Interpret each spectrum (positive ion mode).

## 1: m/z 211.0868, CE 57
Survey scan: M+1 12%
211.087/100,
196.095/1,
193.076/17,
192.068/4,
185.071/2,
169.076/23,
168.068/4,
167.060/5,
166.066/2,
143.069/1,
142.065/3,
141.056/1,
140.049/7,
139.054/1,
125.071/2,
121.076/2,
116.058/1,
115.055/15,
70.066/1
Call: Tentatively 1-acetyl beta carboline, CC(=O)c1nccc2c1[nH]c1ccccc12 or a related isomer (C13H10N2O, [M+H]+). (p = 0.58). Retention time: 24 s.
Possible structures for C13H10N2O [M+H]+ (probability): 1-acetyl beta carboline, CC(=O)c1nccc2c1[nH]c1ccccc12 48%; 1-(1H-perimidin-2-yl)ethanone, CC(=O)C1=Nc2cccc3cccc(c23)N1 6%; 1-(9H-pyrido[3,4-b]indol-4-yl)ethanone, CC(=O)c1cncc2[nH]c3ccccc3c12 3%; none of these 43%
Peak assignments: 115.055 C9H7+ loss of C4H4N2O; 139.054 C11H7+ loss of C2H4N2O; 140.049 C10H6N+ loss of C3H5NO; 142.065 C10H8N+ loss of C3H3NO; 166.066 C12H8N+ loss of CH3NO; 167.060 C11H7N2+ loss of C2H4O; 168.068 C11H8N2+•; 169.076 C11H9N2+ loss of C2H2O; 185.071 C11H9N2O+ loss of C2H2; 192.068 C13H8N2+•; 193.076 C13H9N2+ loss of H2O; 211.087 C13H11N2O+ (precursor)

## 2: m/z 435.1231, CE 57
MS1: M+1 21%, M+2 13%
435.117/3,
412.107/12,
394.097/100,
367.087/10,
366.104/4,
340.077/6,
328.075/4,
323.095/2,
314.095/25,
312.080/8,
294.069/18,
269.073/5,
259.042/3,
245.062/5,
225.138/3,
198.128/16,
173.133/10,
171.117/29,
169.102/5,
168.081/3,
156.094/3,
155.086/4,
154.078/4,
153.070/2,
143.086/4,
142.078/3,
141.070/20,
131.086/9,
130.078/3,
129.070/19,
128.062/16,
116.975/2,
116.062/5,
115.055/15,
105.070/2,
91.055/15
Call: Small ions: 173.133 C13H17+, 171.117 C13H15+, 141.070 C11H9+, 131.086 C10H11+, 129.070 C10H9+, 115.055 C9H7+, 91.055 C7H7+. Retention time: 24 s.

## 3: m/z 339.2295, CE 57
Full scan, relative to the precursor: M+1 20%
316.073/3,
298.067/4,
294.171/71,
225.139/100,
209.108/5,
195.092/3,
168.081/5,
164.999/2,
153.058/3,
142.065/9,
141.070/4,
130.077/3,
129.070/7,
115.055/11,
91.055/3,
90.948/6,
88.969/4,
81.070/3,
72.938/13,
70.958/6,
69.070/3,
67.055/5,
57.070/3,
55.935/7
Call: Neutral losses: C2H7N to 294.171. Small ions: 129.070 C10H9+, 115.055 C9H7+. Retention time: 24 s.

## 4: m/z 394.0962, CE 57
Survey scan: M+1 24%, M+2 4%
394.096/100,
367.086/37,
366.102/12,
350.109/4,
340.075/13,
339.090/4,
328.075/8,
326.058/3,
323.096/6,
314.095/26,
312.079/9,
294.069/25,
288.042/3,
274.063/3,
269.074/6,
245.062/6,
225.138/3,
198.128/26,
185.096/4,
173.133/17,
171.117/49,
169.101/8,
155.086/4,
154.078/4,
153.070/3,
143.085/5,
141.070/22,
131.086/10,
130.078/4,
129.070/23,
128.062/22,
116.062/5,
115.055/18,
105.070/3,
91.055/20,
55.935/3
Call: Neutral losses: HCN to 367.086, CO to 366.102. Small ions: 173.133 C13H17+, 171.117 C13H15+, 169.101 C13H13+, 155.086 C12H11+, 141.070 C11H9+, 131.086 C10H11+, 129.070 C10H9+, 115.055 C9H7+, 105.070 C8H9+, 91.055 C7H7+. Formula candidates: C17H18FN3O5P+ 0.10. Retention time: 24 s.

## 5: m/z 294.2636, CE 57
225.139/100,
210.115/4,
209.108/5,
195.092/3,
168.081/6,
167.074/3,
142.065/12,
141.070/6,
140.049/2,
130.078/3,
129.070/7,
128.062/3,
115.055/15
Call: Not annotated. The spectrum may be mixed. Retention time: 24 s.

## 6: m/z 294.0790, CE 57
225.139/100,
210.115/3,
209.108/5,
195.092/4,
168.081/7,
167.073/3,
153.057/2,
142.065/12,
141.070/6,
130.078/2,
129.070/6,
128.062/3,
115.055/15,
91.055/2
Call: Small ions: 142.065 C10H8N+, 141.070 C11H9+, 129.070 C10H9+, 115.055 C9H7+. Retention time: 24 s.

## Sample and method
MS platform: Thermo Q Exactive HF hybrid Orbitrap
Medium: Brain Heart Infusion
Run type: medium control
Dose: 20 µM
Material: bacterial growth medium
Run details: chromatography: HILIC; ACQUITY UPLC BEH Amide (150 x 2.1mm,1.7um); factor: Anastrozole
Dataset: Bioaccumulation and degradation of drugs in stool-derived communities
